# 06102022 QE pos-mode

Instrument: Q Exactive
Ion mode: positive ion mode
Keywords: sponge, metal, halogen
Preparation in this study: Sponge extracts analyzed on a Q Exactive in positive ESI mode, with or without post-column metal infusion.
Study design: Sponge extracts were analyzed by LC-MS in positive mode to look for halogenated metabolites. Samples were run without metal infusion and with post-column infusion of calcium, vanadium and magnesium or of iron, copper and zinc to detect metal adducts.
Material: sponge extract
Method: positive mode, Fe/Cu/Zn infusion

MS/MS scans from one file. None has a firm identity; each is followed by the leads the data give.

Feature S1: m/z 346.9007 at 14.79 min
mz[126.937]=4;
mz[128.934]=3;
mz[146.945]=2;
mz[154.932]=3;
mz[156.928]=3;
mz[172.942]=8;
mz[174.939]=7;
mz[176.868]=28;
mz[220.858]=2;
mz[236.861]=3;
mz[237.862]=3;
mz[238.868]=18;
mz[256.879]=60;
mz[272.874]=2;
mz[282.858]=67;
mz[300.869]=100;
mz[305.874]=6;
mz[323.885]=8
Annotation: Reads as inorganic or metal-containing ion. Estimated probability 0.80.

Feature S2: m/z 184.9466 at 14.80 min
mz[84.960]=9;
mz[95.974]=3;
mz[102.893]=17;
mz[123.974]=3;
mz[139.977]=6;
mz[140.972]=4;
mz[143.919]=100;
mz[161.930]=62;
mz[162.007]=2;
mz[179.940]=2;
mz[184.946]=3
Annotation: Reads as inorganic or metal-containing ion. Estimated probability 0.80.

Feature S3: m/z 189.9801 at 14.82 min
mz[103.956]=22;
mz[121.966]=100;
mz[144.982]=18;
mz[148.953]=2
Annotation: Reads as inorganic or metal-containing ion. Estimated probability 0.80.

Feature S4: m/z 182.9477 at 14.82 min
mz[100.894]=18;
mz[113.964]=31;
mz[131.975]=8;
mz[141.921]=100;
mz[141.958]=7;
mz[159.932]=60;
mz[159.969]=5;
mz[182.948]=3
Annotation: Reads as inorganic or metal-containing ion. Estimated probability 0.80.

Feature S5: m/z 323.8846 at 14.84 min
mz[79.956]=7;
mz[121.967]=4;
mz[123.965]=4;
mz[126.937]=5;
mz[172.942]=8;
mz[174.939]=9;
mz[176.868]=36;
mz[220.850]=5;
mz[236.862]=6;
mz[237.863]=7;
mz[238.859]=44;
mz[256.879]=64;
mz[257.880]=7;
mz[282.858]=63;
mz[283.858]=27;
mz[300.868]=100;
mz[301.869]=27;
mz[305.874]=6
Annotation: Reads as inorganic or metal-containing ion. Estimated probability 0.80.

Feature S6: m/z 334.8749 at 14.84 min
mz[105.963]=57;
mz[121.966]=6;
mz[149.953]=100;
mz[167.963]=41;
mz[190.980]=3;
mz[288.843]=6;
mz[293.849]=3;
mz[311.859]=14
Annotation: Reads as inorganic or metal-containing ion. Estimated probability 0.80.

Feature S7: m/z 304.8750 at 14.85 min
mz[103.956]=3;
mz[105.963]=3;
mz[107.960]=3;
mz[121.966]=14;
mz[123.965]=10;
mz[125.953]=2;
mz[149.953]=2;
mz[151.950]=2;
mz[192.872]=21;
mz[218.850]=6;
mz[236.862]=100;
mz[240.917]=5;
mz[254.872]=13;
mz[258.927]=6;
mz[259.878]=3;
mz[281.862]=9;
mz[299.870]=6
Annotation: Reads as inorganic or metal-containing ion. Estimated probability 0.80.

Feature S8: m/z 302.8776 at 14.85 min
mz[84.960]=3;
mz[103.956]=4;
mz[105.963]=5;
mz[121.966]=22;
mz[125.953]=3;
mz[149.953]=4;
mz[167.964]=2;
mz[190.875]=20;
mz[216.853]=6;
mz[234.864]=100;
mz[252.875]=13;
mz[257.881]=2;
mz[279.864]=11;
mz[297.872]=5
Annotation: Reads as inorganic or metal-containing ion. Estimated probability 0.80.

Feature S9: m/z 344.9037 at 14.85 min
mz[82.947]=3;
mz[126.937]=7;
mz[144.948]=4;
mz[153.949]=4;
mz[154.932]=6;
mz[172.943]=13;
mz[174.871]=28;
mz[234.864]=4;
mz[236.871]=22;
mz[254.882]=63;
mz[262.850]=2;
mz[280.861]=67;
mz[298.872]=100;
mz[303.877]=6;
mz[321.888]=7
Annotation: Reads as inorganic or metal-containing ion. Estimated probability 0.80.

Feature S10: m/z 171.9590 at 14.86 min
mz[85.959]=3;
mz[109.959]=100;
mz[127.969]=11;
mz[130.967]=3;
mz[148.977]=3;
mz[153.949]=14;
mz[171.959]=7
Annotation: Reads as inorganic or metal-containing ion. Estimated probability 0.80.

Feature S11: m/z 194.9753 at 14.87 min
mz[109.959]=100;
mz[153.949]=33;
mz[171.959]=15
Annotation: Reads as inorganic or metal-containing ion. Estimated probability 0.80.

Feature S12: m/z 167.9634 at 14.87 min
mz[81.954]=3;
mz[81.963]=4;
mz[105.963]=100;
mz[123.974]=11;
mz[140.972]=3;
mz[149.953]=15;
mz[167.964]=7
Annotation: Reads as inorganic or metal-containing ion. Estimated probability 0.80.

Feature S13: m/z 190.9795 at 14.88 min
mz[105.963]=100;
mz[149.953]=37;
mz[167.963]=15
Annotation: Reads as inorganic or metal-containing ion. Estimated probability 0.80.

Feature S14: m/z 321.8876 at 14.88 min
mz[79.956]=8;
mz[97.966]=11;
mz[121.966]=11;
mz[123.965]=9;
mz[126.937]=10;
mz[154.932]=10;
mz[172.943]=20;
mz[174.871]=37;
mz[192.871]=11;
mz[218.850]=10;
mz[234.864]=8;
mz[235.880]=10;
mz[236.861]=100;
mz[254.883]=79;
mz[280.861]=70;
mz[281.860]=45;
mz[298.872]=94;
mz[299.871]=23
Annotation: Reads as inorganic or metal-containing ion. Estimated probability 0.80.

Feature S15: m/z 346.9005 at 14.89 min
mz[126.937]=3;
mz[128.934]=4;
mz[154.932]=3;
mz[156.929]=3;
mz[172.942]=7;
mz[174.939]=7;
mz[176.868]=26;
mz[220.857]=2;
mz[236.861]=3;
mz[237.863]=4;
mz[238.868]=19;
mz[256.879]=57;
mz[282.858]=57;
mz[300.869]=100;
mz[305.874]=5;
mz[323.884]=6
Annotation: Reads as inorganic or metal-containing ion. Estimated probability 0.80.

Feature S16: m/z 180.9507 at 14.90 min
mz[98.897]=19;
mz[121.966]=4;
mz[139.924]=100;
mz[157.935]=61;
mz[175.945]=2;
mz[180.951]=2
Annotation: Reads as inorganic or metal-containing ion. Estimated probability 0.80.

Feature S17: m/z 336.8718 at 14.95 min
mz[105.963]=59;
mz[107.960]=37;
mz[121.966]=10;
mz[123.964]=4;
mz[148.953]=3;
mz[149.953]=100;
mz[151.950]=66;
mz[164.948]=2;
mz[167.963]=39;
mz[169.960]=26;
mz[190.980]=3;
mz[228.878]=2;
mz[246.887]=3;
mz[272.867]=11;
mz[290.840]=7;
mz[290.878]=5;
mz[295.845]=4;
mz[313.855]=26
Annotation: Reads as inorganic or metal-containing ion. Estimated probability 0.80.

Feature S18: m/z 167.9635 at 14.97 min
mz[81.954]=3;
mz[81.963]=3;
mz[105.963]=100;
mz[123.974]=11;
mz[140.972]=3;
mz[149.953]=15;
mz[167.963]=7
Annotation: Reads as inorganic or metal-containing ion. Estimated probability 0.80.

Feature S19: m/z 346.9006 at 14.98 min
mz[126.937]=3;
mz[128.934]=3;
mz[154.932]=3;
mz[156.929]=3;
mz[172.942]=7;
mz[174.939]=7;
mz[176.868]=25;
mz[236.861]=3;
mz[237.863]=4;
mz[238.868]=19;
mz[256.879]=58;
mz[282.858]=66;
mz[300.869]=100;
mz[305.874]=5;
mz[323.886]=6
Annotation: Reads as inorganic or metal-containing ion. Estimated probability 0.80.

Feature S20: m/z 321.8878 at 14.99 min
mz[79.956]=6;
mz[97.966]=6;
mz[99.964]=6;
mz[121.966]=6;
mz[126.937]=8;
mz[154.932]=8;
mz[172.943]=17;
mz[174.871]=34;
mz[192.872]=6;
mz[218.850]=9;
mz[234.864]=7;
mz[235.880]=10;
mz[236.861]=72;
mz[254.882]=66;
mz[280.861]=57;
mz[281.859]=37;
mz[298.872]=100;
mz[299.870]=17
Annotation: Reads as inorganic or metal-containing ion. Estimated probability 0.80.

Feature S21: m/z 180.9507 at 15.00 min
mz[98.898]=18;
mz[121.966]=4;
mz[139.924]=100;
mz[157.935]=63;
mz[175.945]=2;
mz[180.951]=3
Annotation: Reads as inorganic or metal-containing ion. Estimated probability 0.80.

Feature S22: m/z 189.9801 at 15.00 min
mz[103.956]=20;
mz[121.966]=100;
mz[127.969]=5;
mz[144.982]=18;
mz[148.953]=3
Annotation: Reads as inorganic or metal-containing ion. Estimated probability 0.80.

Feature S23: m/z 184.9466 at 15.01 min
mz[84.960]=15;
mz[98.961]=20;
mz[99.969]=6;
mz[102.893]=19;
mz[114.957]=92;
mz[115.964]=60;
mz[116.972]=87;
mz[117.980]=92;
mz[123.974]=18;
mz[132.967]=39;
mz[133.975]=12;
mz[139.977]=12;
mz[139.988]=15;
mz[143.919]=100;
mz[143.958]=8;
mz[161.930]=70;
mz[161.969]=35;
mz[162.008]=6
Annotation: Reads as inorganic or metal-containing ion. Estimated probability 0.65.
